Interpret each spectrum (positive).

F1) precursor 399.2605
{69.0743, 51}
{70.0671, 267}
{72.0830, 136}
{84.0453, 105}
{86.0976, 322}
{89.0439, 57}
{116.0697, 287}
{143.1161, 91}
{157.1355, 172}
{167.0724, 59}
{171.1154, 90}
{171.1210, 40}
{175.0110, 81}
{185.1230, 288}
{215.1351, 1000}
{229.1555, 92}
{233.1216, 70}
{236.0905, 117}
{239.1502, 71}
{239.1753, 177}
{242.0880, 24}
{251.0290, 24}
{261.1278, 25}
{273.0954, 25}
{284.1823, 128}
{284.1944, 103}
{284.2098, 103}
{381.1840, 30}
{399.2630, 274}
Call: The ion is C19H35N4O5+. A better scan would help confirm this. Eluted at 600 s.

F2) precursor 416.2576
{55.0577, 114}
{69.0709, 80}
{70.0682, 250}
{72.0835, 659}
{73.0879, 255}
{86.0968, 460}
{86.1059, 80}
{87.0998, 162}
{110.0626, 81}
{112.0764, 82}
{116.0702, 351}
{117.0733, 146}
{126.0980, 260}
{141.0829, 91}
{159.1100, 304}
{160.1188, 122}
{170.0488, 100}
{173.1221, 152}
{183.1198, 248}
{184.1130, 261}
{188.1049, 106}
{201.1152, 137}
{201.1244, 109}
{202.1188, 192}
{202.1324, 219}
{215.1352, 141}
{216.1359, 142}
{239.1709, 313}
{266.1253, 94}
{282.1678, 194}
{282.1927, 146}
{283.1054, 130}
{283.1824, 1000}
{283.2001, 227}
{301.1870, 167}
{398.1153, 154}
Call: Low-mass fragments fit 116.0702 C5H10NO2+, 112.0764 C6H10NO+, 86.0968 C5H12N+, 69.0709 C5H9+. Formula: undetermined. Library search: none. Eluted at 600 s.

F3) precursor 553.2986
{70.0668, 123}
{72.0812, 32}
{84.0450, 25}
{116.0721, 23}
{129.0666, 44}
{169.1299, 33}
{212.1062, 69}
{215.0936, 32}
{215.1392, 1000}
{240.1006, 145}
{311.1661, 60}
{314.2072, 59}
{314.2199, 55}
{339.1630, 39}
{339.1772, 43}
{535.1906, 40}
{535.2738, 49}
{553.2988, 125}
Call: Ion C25H41N6O8+, likely [M+H]+ of C25H40N6O8; structure open. Confidence 0.84. Eluted at 601 s.
Peak formulas, by exact mass: 129.0666 C5H9N2O2+; 212.1062 C14H14NO+; 215.1392 C10H19N2O3+; 314.2072 C15H28N3O4+; 314.2199 C14H28N5O3+; 553.2988 C25H41N6O8+ (precursor)
Possible structures for C25H40N6O8 [M+H]+ (probability): CC(C)C(NC(=O)C1CCCN1C(=O)C(NC(=O)C(CCC(N)=O)NC(=O)C1CCC(=O)N1)C(C)C)C(=O)O (in silico), p=16%; something else, p=84%

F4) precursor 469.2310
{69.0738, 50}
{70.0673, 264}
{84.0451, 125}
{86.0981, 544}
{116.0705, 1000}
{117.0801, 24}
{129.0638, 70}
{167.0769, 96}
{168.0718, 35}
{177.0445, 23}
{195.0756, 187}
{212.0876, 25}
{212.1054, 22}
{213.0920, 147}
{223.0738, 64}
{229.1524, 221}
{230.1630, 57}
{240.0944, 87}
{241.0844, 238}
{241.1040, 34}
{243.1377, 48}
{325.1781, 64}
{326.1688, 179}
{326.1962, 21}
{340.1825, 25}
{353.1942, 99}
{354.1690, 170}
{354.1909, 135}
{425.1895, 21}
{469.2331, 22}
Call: Ion C21H33N4O8+, likely [M+H]+ of C21H32N4O8; structure open. Likely class: Polypeptides. Confidence 0.73. Eluted at 602 s.
Peak formulas, by exact mass: 84.0451 C4H6NO+; 116.0705 C5H10NO2+; 195.0756 C9H11N2O3+; 213.0920 C14H13O2+; 243.1377 C16H19O2+; 354.1909 C18H28NO6+; 469.2331 C21H33N4O8+ (precursor)
Possible structures for C21H34N4O9 [M+H-H2O]+ (probability): CCC(C)C(NC(=O)C(CCC(=O)O)NC(=O)C(N)CCC(=O)O)C(=O)N1CCCC1C(=O)O (in silico), p=14%; something else, p=86%

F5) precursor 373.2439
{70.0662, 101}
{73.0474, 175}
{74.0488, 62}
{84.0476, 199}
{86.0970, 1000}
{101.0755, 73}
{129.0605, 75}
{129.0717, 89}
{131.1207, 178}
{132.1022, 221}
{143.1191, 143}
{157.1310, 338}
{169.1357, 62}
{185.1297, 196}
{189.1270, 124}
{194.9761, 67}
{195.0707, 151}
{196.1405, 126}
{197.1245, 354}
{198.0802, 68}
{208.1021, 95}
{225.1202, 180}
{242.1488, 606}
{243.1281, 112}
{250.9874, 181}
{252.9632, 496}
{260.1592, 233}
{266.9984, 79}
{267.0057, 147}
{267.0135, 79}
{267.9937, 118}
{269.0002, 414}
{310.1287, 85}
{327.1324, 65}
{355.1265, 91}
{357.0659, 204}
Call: Tentative composition C17H33N4O5+. Confidence 0.76. Eluted at 602 s.
Peak formulas, by exact mass: 70.0662 C4H8N+; 86.0970 C5H12N+; 132.1022 C6H14NO2+; 143.1191 C7H15N2O+; 185.1297 C9H17N2O2+; 189.1270 C13H17O+; 197.1245 C5H17N4O4+; 225.1202 C6H17N4O5+; 242.1488 C11H20N3O3+; 260.1592 C11H22N3O4+
Possible structures for C17H32N4O5 [M+H]+ (probability): Ile-Gln-Ile, CCC(C)C(N)C(=O)NC(CCC(N)=O)C(=O)NC(C(=O)O)C(C)CC, p=6%; Gln-Ile-Ile, CCC(C)C(NC(=O)C(NC(=O)C(N)CCC(N)=O)C(C)CC)C(=O)O, p=5%; Leu-Gln-Ile, CCC(C)C(NC(=O)C(CCC(N)=O)NC(=O)C(N)CC(C)C)C(=O)O, p=5%; Leu-Gln-Leu, CC(C)CC(N)C(=O)NC(CCC(N)=O)C(=O)NC(CC(C)C)C(=O)O, p=4%; something else, p=80%

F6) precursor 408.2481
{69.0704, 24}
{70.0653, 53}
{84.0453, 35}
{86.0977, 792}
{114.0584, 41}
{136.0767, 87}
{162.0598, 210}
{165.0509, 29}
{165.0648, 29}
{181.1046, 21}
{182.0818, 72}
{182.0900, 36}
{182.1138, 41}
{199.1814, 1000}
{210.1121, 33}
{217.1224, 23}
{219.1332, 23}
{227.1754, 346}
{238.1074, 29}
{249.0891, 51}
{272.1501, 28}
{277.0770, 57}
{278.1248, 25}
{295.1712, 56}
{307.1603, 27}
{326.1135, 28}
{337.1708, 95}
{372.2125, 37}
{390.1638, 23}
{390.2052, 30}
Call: Tentatively Ile-Ile-Tyr, CCC(C)C(N)C(=O)NC(C(=O)NC(Cc1ccc(O)cc1)C(=O)O)C(C)CC or a related isomer (C21H33N3O5, [M+H]+). Confidence 0.52. Eluted at 603 s.
Peak formulas, by exact mass: 70.0653 C4H8N+; 136.0767 C8H10NO+; 182.0818 C9H12NO3+; 182.1138 C5H16N3O4+; 199.1814 C11H23N2O+; 227.1754 C12H23N2O2+; 295.1712 C20H23O2+
Possible structures for C21H33N3O5 [M+H]+ (probability): Ile-Ile-Tyr, CCC(C)C(N)C(=O)NC(C(=O)NC(Cc1ccc(O)cc1)C(=O)O)C(C)CC, p=7%; Ile-Leu-Tyr, CCC(C)C(N)C(=O)NC(CC(C)C)C(=O)NC(Cc1ccc(O)cc1)C(=O)O, p=7%; Leu-Leu-Tyr, CC(C)CC(N)C(=O)NC(CC(C)C)C(=O)NC(Cc1ccc(O)cc1)C(=O)O, p=6%; Leu-Ile-Tyr, CCC(C)C(NC(=O)C(N)CC(C)C)C(=O)NC(Cc1ccc(O)cc1)C(=O)O, p=6%; something else, p=74%

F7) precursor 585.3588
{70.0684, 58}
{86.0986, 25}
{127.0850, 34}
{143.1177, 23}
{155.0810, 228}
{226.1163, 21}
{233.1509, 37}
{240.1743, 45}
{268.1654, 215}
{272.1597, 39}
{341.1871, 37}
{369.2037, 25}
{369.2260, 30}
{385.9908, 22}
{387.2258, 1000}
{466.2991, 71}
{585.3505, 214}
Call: Tentative composition C27H49N6O8+. This ion alone may not settle the call. Confidence 0.70. Eluted at 603 s.
Peak formulas, by exact mass: 155.0810 C7H11N2O2+; 240.1743 C17H22N+; 268.1654 C13H22N3O3+; 387.2258 C17H31N4O6+

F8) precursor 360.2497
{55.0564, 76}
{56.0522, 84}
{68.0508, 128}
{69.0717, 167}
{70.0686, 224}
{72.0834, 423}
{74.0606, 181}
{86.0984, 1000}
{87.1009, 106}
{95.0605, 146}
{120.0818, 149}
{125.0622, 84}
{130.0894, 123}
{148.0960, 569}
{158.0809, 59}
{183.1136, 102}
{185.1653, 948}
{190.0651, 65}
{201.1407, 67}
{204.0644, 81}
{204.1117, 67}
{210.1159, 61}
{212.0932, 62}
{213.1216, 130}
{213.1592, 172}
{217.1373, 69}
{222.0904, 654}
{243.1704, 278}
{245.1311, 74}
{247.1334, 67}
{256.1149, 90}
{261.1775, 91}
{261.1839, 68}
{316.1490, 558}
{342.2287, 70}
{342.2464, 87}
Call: Ion C17H34N3O5+, likely [M+H]+ of C17H33N3O5; structure open. Some main peaks are unassigned, so the spectrum may be mixed. Eluted at 604 s.

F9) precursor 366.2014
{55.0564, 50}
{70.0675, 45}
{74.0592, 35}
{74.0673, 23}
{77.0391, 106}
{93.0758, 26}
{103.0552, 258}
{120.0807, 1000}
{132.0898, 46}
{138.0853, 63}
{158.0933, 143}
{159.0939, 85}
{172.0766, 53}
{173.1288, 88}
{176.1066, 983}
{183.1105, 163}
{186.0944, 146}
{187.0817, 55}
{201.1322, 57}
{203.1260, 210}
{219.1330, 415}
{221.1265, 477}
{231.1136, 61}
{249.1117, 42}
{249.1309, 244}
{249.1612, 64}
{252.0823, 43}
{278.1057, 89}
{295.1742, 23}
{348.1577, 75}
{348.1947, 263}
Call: Ion C16H29N3NaO5+, likely [M+Na]+ of C16H29N3O5; structure open. This ion alone may not settle the call. Confidence 0.77. Eluted at 604 s.
Peak formulas, by exact mass: 77.0391 C6H5+; 103.0552 C8H7+; 120.0807 C8H10N+; 172.0766 C11H10NO+; 176.1066 C11H14NO+; 183.1105 C7H16N2NaO2+; 219.1330 C9H19N2O4+; 221.1265 C10H18N2NaO2+; 231.1136 C13H15N2O2+; 249.1612 C14H21N2O2+

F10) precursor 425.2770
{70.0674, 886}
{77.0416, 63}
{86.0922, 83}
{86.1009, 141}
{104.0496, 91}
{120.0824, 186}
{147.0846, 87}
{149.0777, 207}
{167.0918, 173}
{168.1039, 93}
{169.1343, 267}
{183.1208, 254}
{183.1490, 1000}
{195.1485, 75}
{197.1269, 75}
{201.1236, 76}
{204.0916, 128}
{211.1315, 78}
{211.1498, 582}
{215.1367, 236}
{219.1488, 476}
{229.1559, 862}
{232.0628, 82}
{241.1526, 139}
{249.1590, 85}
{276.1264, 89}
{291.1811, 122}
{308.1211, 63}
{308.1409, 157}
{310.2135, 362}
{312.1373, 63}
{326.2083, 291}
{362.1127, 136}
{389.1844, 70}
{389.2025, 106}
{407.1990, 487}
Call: Tentative composition C21H37N4O5+. This ion alone may not settle the call. Confidence 0.64. Eluted at 604 s.
Peak formulas, by exact mass: 104.0496 C7H6N+; 169.1343 C9H17N2O+; 183.1490 C10H19N2O+; 195.1485 C11H19N2O+; 201.1236 C9H17N2O3+; 211.1498 C16H19+; 219.1488 C13H19N2O+; 229.1559 C11H21N2O3+; 241.1526 C7H21N4O5+; 249.1590 C14H21N2O2+; 291.1811 C15H23N4O2+; 310.2135 C16H28N3O3+; 326.2083 C16H28N3O4+

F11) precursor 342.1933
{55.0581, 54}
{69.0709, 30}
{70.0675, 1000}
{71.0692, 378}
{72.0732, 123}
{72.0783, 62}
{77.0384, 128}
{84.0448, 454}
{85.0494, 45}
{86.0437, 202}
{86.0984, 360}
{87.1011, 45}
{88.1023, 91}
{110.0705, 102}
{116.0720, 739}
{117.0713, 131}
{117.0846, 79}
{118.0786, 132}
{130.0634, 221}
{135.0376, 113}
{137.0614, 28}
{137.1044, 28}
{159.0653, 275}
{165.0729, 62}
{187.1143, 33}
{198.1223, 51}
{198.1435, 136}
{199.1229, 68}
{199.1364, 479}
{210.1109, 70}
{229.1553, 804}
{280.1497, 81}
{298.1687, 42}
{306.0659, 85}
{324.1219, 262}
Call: Tentative composition C16H26N3O5+. What was isolated is the M+2 isotope of that ion. Eluted at 605 s.

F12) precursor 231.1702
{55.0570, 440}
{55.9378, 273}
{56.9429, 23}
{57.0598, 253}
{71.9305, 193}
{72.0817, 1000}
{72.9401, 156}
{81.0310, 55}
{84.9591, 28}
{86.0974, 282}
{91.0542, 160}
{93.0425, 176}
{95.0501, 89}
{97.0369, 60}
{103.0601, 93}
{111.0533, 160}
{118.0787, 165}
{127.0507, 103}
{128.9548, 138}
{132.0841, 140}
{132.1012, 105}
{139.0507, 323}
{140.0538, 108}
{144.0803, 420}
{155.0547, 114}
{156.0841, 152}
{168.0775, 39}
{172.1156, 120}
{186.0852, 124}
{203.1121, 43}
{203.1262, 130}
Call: Ion C11H23N2O3+, likely [M+H]+ of C11H22N2O3; structure open. Some main peaks are unassigned, so the spectrum may be mixed. Eluted at 606 s.

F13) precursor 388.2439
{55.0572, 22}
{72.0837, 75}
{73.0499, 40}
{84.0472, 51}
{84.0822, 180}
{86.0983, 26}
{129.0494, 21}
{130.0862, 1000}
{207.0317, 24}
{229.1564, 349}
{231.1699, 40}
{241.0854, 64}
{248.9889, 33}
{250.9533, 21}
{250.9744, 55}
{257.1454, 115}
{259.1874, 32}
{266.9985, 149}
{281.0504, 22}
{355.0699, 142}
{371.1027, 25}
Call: Candidate ion formulas, none certain: C18H34N3O6+, score 0.28. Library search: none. Eluted at 606 s.

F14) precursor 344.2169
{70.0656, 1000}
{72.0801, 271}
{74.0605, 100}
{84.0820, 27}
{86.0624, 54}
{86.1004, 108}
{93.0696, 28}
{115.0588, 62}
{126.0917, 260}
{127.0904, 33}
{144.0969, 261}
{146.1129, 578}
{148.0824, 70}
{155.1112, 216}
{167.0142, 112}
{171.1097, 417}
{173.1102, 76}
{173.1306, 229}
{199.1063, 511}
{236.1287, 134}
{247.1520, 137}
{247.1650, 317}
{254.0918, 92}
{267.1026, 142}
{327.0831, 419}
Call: Ion C16H30N3O5+, likely [M+H]+ of C16H29N3O5; structure open. Confidence 0.89. Eluted at 607 s.
Peak formulas, by exact mass: 70.0656 C4H8N+; 72.0801 C4H10N+; 74.0605 C3H8NO+; 126.0917 C7H12NO+; 199.1063 C9H15N2O3+; 236.1287 C13H18NO3+; 247.1650 C11H23N2O4+

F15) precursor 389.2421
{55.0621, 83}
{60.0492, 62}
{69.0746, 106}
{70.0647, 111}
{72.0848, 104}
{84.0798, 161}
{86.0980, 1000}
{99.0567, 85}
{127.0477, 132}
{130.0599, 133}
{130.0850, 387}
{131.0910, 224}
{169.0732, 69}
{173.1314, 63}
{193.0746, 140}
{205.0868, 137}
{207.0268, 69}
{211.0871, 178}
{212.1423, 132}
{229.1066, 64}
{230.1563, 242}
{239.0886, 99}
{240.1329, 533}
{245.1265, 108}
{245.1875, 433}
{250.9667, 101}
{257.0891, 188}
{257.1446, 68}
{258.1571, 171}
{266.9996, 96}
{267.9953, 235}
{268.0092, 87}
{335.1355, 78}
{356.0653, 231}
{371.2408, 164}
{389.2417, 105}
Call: Low-mass fragments fit 84.0798 C5H10N+, 70.0647 C4H8N+. Formula: undetermined. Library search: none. Eluted at 607 s.

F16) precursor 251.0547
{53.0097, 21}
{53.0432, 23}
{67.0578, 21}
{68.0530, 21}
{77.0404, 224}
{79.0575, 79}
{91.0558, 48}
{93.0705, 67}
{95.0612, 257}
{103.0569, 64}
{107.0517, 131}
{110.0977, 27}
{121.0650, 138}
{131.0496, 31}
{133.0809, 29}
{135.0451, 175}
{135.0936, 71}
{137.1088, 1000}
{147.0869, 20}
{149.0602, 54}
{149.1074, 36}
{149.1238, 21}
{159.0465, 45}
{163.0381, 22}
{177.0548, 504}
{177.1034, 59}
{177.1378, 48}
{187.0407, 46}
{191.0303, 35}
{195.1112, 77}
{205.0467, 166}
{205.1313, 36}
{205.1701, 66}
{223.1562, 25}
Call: Losses from the precursor: C2H2O3 to 177.0548. Low-mass fragments fit 95.0612 C5H7N2+, 93.0705 C7H9+. Formula: undetermined. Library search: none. Eluted at 608 s.

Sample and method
Source given for the study: vinegar
Acquired on: Agilent 5977B,  TripleTOF5600
Material: commercial vinegar
Study: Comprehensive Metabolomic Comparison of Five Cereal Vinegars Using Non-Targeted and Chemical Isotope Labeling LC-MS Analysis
Keywords: GC-MS, LC-MS
